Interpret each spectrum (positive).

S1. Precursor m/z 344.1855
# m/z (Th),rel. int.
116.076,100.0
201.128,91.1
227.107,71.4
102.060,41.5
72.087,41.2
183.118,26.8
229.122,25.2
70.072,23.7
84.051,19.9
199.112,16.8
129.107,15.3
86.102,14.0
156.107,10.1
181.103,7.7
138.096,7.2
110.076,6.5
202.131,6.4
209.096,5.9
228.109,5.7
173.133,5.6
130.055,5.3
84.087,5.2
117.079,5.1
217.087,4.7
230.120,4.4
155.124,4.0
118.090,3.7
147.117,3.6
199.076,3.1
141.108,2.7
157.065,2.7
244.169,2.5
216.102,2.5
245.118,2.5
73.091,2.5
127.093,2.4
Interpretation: Ion formula probably C15H26N3O6+. Much of the strong signal is not assigned to this ion. Eluted at 1.1 min.

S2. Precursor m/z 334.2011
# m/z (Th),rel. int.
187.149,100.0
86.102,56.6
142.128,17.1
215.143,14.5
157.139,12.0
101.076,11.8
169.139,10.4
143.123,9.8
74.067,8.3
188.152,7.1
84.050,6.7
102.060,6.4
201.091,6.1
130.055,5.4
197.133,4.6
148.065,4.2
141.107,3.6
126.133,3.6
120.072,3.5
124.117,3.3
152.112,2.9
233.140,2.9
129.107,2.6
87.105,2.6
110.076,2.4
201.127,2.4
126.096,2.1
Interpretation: Ion C14H28N3O6+, likely [M+H]+ of C14H27N3O6; structure open. Much of the strong signal is not assigned to this ion. Eluted at 1.1 min.

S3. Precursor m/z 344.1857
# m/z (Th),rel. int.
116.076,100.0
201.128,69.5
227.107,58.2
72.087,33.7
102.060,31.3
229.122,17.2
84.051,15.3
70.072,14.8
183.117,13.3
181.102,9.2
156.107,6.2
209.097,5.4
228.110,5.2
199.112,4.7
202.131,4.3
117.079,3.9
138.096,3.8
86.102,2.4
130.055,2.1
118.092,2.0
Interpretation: Ion formula probably C15H26N3O6+. Much of the strong signal is not assigned to this ion. Eluted at 1.1 min.

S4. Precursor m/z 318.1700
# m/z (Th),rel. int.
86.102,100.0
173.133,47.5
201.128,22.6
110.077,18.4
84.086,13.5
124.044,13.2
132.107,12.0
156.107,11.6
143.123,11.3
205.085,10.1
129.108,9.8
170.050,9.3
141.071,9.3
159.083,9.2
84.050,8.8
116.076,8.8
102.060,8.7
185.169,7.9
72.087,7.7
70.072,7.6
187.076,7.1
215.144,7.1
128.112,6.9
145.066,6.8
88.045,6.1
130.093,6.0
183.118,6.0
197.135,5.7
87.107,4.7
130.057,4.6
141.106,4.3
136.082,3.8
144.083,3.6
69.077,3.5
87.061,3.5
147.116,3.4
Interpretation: Ion formula probably C13H24N3O6+. This spectrum alone may not be enough to confirm it. Much of the strong signal is not assigned to this ion. Eluted at 1.1 min.

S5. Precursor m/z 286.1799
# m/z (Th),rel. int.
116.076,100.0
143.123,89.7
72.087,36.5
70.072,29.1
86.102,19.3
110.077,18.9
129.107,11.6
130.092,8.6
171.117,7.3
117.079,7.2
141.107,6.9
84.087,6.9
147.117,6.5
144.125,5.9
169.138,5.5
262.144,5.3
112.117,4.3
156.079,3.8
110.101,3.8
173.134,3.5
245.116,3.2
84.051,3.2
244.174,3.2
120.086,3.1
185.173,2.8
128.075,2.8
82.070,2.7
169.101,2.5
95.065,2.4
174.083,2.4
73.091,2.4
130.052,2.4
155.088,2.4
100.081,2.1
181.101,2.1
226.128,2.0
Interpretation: Ion C13H24N3O4+, likely [M+H]+ of C13H23N3O4; structure open. Much of the strong signal is not assigned to this ion. Eluted at 1.2 min.

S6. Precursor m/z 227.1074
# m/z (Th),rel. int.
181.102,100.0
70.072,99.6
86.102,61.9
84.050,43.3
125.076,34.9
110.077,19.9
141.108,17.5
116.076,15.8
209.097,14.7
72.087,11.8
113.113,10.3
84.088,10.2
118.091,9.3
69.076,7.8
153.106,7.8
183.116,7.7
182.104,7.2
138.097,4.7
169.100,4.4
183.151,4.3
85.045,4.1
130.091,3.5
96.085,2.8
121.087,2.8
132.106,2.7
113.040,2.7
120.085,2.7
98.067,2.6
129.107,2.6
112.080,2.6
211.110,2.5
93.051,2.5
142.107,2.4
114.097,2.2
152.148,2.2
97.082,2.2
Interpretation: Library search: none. No formula scored well. Mass differences fit H2O to 209.097, CH2O2 to 181.102, C3H2O3 to 141.108. Eluted at 1.2 min.

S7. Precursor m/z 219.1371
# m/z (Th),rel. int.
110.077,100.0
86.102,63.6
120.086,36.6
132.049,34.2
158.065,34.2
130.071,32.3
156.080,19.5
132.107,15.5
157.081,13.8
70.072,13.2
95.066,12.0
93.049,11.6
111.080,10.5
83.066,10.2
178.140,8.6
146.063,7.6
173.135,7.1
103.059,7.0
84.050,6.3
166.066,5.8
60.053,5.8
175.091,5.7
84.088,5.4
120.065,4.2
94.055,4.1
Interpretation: Ion formula probably C9H19N2O4+. This spectrum alone may not be enough to confirm it. Much of the strong signal is not assigned to this ion. Eluted at 1.2 min.

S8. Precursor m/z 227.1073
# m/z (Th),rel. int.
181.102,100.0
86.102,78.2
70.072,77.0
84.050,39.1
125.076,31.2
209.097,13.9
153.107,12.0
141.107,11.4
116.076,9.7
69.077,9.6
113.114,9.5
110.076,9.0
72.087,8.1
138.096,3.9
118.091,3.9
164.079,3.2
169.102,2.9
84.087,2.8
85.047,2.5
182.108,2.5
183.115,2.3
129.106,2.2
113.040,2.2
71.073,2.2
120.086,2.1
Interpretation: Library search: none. No formula scored well. Mass differences fit H2O to 209.097, CH2O2 to 181.102, C2H2O3 to 153.107, C3H2O3 to 141.107. Eluted at 1.2 min.

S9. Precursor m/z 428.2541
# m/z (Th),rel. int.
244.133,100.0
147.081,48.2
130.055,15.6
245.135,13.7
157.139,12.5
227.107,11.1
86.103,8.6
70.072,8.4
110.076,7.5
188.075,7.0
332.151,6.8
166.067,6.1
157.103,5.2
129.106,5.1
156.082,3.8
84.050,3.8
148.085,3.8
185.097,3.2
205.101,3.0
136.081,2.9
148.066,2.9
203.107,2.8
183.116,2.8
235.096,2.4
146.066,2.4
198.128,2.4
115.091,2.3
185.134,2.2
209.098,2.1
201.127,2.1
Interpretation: Ion formula probably C19H34N5O6+. Eluted at 1.2 min.
Possible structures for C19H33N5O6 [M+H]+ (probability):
CCC(C)C(NC(=O)C(C)N)C(=O)N1CCCC1C(=O)NC(CCC(N)=O)C(=O)O (in silico): 9%
CC(C)CC(NC(=O)C(C)N)C(=O)N1CCCC1C(=O)NC(CCC(N)=O)C(=O)O (in silico): 4%
not listed: 87%
Peak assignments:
147.081 C10H11O+
157.103 C12H13+
166.067 C12H8N+
227.107 C15H15O2+

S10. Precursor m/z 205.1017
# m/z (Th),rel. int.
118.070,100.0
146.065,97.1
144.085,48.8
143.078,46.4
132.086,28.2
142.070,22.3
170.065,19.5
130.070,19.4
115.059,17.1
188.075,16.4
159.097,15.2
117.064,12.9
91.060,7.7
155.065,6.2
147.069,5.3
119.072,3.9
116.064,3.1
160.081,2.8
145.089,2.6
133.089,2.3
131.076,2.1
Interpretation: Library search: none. Ranked ion formulas (unconfirmed): C8H17N2O2S+ 0.85. Top candidate: [M+H]+ of C8H16N2O2S. Assuming C8H17N2O2S+: main product ions: 188.075 C8H14NO2S+, 170.065 C8H12NOS+, 159.097 C7H15N2S+, 155.065 C7H11N2S+, 146.065 C6H12NOS+, 144.085 C7H14NS+, 142.070 C7H12NS+, 132.086 C6H14NS+, 130.070 C6H12NS+, 118.070 C5H12NS+, 115.059 C6H11S+. Mass differences fit NH3 to 188.075, H2O + NH3 to 170.065, CH2O2 to 159.097, C2H5NO2 to 130.070. Eluted at 1.3 min.

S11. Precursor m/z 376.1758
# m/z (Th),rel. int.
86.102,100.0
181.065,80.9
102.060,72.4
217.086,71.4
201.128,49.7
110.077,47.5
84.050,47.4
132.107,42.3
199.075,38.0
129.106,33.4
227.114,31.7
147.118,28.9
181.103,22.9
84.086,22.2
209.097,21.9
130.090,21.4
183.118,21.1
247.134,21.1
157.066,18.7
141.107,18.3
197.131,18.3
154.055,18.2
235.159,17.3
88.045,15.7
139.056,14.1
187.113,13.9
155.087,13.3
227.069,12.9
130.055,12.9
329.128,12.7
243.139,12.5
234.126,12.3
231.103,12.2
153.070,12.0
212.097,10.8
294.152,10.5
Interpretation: Likely calcium adduct ion: CaC14H33O7Na+. Eluted at 1.3 min.

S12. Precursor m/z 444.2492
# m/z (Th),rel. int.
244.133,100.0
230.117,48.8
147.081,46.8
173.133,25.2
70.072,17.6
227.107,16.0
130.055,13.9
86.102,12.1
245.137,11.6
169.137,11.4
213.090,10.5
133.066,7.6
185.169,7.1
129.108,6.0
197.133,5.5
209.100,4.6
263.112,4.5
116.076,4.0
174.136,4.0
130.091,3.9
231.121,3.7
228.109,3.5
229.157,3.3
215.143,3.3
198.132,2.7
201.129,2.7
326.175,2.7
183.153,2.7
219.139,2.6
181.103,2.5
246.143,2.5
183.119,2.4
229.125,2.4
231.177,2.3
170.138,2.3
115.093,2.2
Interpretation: Ion formula probably C19H34N5O7+. This scan alone may not settle the call. Eluted at 1.3 min.
Peak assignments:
133.066 C9H9O+
147.081 C10H11O+
173.133 C13H17+
197.133 C15H17+
213.090 C14H13O2+
227.107 C15H15O2+
230.117 C14H16NO2+
244.133 C15H18NO2+
263.112 C11H19O7+ loss of C8H15N5

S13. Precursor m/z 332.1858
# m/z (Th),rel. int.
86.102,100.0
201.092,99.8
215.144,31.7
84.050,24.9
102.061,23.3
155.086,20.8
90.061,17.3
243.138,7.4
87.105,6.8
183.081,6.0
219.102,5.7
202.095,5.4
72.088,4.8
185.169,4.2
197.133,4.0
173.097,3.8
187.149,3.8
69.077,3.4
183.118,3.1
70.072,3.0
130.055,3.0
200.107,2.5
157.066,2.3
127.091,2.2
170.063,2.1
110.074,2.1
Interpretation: Ion formula probably C14H26N3O6+. This spectrum alone may not be enough to confirm it. Much of the strong signal is not assigned to this ion. Eluted at 1.3 min.

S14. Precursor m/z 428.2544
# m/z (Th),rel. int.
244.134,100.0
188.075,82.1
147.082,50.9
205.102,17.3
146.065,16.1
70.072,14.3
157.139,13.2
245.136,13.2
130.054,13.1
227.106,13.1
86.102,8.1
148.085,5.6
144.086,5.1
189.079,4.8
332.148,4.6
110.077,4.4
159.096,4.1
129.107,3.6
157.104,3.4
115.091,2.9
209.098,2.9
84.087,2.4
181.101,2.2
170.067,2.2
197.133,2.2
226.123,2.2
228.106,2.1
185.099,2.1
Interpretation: Ion formula C19H34N5O6+; adduct and structure open. This scan alone may not settle the call. Eluted at 1.3 min.

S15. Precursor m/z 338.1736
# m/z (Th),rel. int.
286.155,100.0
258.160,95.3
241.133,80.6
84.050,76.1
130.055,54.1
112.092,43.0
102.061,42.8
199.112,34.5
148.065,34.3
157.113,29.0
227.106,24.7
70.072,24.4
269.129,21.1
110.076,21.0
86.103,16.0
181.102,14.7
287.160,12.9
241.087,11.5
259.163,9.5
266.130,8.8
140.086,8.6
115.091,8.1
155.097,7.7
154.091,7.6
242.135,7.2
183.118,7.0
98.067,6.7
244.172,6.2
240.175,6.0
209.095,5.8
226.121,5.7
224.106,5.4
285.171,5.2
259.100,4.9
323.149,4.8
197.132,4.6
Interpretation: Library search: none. Ranked ion formulas (unconfirmed): C14H29NO6P+ 0.23. Eluted at 1.3 min.

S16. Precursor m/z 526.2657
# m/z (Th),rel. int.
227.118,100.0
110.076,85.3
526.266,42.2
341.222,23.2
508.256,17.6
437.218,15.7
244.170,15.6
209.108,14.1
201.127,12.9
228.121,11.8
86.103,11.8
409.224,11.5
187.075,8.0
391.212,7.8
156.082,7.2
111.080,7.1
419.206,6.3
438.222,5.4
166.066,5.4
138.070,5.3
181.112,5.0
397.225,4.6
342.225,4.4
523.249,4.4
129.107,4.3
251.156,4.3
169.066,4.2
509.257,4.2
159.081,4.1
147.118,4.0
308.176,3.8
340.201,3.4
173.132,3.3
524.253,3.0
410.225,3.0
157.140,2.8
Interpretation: Tentatively CC(C)CC(NC(=O)CNC(=O)C(N)CCC(=O)O)C(=O)NC(Cc1cnc[nH]1)C(=O)NC(C)C(=O)O or a related isomer (C22H35N7O8, [M+H]+). Class: Polypeptides. This scan alone may not settle the call. Eluted at 1.3 min.
Possible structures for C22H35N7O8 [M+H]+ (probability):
CC(C)CC(NC(=O)CNC(=O)C(N)CCC(=O)O)C(=O)NC(Cc1cnc[nH]1)C(=O)NC(C)C(=O)O: 22%
CCC(C)C(NC(=O)CNC(=O)C(N)CCC(=O)O)C(=O)NC(Cc1cnc[nH]1)C(=O)NC(C)C(=O)O (in silico): 3%
not listed: 75%
Peak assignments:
147.118 C11H15+
156.082 C11H10N+
159.081 C11H11O+
166.066 C12H8N+
169.066 C12H9O+
187.075 C12H11O2+
201.127 C14H17O+
209.108 C14H13N2+
227.118 C14H15N2O+
244.170 C16H22NO+
251.156 C17H19N2+
419.206 C19H27N6O5+ loss of C3H9NO3
508.256 C22H34N7O7+ loss of H2O
526.266 C22H36N7O8+ (precursor)

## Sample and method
Source: Staphylococcus aureus
MS platform: maXis
Preparation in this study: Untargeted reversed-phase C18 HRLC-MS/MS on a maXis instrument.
Run details: medium: RPMI; method: RP-C18 untargeted LC-MS/MS, maXis
Project: UCSD U01 iARM Set01 COM01 RPMI Metabolomics Untargeted RP-C18
